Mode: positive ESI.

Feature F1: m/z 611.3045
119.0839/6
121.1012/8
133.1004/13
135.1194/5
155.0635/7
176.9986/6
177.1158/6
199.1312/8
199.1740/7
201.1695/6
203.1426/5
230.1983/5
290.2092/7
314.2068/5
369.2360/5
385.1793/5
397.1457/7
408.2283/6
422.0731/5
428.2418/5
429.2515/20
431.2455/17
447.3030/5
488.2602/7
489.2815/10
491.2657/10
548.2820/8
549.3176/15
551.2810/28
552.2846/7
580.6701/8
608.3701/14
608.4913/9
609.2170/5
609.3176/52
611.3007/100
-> Ion formula probably C29H48NaO12+. A better scan would help confirm this. It comes off at 5.9 min.

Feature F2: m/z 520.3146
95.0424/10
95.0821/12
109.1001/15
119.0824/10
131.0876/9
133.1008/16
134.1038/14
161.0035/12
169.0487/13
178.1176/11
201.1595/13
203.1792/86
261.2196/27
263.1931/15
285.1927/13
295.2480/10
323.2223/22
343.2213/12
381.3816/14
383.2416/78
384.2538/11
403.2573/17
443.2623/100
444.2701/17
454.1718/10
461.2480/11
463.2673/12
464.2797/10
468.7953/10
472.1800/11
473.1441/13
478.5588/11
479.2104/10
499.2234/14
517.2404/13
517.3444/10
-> Ion formula probably C25H46NO10+. A better scan would help confirm this. It comes off at 5.9 min.
Peak formulas, by exact mass: 109.1001: C8H13+; 133.1008: C10H13+; 169.0487: C8H9O4+; 203.1792: C15H23+; 261.2196: C18H29O+; 323.2223: C19H31O4+; 383.2416: C21H35O6+; 384.2538: C24H34NO3+; 443.2623: C23H39O8+ loss of C2H7NO2; 444.2701: C23H40O8+•

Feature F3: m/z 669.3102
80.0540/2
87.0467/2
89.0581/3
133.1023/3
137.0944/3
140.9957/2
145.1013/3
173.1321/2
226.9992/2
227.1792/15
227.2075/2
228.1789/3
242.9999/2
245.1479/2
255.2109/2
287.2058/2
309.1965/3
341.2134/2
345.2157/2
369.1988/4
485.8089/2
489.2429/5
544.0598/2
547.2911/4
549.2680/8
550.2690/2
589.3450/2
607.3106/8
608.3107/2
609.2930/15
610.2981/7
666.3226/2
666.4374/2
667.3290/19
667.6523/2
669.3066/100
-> Ion formula probably C31H50NaO14+. It comes off at 5.8 min.
Peak formulas, by exact mass: 137.0944: C7H14NaO+; 145.1013: C11H13+; 173.1321: C13H17+; 226.9992: C3H8NaO10+; 227.1792: C17H23+; 255.2109: C19H27+; 489.2429: C25H38NaO8+; 547.2911: C30H43O9+; 607.3106: C30H48NaO11+ loss of CH2O3; 609.2930: C31H45O12+ loss of H5NaO2; 669.3066: C31H50NaO14+ (precursor)

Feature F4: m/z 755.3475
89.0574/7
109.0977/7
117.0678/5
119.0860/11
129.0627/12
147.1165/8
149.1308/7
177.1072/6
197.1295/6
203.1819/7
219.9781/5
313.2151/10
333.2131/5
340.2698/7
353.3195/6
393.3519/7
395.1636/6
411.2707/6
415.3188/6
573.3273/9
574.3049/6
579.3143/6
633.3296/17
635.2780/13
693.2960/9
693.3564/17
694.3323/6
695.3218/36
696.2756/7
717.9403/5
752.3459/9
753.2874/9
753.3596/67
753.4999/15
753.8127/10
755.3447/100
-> Ion formula probably C35H56NaO16+. Another ion of the same compound would help confirm this. It comes off at 5.8 min.

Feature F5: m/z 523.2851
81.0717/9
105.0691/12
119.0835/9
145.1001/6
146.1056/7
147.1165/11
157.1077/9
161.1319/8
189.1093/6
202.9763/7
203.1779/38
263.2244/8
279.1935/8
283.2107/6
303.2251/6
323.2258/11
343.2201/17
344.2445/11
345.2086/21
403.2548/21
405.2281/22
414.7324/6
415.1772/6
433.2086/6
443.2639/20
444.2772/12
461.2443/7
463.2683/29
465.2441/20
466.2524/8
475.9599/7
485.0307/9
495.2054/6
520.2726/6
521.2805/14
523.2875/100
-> Ion formula probably C26H44NaO9+. A better scan would help confirm this. It comes off at 5.8 min.

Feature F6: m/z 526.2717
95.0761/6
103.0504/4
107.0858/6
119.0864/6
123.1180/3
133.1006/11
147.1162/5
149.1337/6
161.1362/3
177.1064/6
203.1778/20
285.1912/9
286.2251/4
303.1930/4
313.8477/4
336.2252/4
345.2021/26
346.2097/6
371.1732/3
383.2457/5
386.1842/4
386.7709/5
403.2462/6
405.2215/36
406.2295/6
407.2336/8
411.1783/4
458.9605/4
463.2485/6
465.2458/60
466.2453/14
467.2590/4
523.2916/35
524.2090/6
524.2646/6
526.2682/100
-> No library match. Formula: undetermined. Small ions: 147.1162 C11H15+, 133.1006 C10H13+, 107.0858 C8H11+. It comes off at 5.9 min.

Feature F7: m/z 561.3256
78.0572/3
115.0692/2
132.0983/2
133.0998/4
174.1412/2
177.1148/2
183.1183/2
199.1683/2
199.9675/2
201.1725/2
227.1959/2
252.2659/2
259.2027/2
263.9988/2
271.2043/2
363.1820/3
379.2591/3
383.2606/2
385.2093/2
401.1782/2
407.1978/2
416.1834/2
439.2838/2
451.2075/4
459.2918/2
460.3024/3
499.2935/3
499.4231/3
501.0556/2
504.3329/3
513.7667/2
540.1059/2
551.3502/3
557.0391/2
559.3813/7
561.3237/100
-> The ion is C26H50NaO11+. A better scan would help confirm this. It comes off at 5.7 min.

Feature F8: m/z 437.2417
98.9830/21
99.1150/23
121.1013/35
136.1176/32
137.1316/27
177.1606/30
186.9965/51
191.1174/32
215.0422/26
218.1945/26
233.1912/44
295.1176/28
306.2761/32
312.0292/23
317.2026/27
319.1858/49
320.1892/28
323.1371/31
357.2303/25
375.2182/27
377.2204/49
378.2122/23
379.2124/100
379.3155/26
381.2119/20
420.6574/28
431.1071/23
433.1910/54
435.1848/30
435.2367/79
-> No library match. Formula: undetermined. Losses from the precursor: C2H4O2 to 377.2204. Small ions: 137.1316 C10H17+, 121.1013 C9H13+. It comes off at 5.8 min.

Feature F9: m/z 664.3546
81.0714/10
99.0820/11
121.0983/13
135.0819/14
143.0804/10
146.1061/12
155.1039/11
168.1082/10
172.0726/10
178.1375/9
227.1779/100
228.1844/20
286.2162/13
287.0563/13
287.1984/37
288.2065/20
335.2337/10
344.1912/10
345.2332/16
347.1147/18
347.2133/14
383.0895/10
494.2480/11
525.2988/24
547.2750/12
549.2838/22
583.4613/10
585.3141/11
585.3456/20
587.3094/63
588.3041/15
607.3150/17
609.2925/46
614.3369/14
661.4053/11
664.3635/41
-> Ion formula probably C31H54NO14+. A better scan would help confirm this. It comes off at 5.8 min.

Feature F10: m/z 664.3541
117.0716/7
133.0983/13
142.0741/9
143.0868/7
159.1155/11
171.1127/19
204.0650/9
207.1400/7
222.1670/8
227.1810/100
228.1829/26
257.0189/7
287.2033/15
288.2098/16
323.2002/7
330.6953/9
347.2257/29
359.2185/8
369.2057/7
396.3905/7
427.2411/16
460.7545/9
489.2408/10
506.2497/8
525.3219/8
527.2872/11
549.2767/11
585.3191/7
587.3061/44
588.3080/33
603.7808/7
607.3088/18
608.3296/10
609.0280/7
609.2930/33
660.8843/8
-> Ion formula probably C31H54NO14+. Another ion of the same compound would help confirm this. It comes off at 5.8 min.

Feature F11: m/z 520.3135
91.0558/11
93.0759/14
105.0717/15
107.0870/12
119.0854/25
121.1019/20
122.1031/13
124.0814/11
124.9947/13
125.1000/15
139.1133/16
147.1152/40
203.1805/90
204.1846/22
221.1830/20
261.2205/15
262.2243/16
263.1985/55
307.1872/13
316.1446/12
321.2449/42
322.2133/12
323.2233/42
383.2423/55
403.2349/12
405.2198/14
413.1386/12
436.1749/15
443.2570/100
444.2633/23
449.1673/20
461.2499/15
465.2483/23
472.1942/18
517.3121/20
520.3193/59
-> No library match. Formula: undetermined. Small ions: 121.1019 C9H13+, 119.0854 C9H11+. It comes off at 5.9 min.

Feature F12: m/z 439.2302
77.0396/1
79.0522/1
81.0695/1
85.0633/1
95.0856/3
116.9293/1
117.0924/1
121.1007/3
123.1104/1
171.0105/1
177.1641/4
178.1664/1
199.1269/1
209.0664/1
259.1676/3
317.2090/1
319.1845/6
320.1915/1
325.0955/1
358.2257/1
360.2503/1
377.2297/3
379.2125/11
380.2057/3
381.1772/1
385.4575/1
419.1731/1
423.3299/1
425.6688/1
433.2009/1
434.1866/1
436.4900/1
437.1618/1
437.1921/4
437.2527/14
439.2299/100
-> Ion formula probably C21H36NaO8+. A better scan would help confirm this. It comes off at 5.8 min.
Peak formulas, by exact mass: 81.0695: C6H9+; 95.0856: C7H11+; 121.1007: C9H13+; 177.1641: C13H21+; 209.0664: C7H13O7+; 259.1676: C15H24NaO2+; 377.2297: C20H34NaO5+ loss of CH2O3; 379.2125: C21H31O6+ loss of H5NaO2; 439.2299: C21H36NaO8+ (precursor)

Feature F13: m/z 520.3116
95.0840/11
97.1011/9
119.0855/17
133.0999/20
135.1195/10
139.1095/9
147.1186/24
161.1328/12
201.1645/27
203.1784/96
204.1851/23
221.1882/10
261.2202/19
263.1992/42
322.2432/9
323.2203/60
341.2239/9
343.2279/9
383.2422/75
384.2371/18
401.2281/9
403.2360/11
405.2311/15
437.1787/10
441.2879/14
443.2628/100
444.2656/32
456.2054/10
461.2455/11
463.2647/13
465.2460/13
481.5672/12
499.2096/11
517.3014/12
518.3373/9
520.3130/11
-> The ion is C25H46NO10+. A better scan would help confirm this. It comes off at 5.9 min.
Peak formulas, by exact mass: 97.1011: C7H13+; 119.0855: C9H11+; 161.1328: C12H17+; 201.1645: C15H21+; 203.1784: C15H23+; 261.2202: C18H29O+; 263.1992: C17H27O2+; 323.2203: C19H31O4+; 343.2279: C22H31O3+; 383.2422: C21H35O6+; 384.2371: C20H34NO6+; 403.2360: C23H33NO5+•; 443.2628: C23H39O8+ loss of C2H7NO2; 520.3130: C25H46NO10+ (precursor)

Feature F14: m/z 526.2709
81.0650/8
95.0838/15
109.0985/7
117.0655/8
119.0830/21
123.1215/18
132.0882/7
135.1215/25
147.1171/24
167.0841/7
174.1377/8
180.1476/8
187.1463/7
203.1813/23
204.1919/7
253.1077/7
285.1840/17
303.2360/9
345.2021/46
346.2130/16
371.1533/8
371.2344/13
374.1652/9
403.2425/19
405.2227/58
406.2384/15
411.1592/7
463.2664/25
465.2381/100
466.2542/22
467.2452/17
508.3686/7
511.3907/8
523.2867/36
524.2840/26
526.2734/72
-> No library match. Formula: undetermined. Small ions: 147.1171 C11H15+, 117.0655 C4H9N2O2+. It comes off at 5.9 min.

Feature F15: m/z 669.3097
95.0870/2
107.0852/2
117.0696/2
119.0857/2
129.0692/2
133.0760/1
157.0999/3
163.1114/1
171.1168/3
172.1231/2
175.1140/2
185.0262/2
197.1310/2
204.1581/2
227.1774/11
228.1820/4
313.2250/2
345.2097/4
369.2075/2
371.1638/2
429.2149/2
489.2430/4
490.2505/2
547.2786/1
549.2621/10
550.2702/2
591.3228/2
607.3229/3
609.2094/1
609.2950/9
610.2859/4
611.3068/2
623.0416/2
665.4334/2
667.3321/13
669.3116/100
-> Ion formula probably C31H50NaO14+. A better scan would help confirm this. It comes off at 5.8 min.

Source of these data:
Species: Homo sapiens
Instrument: maXis impact HD
Method: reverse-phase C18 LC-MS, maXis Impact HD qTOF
Material: stool (fecal swab)
Extract: 90% ethanol-water
Dataset: American Gut Phase 1 - Metabolomics
Accession: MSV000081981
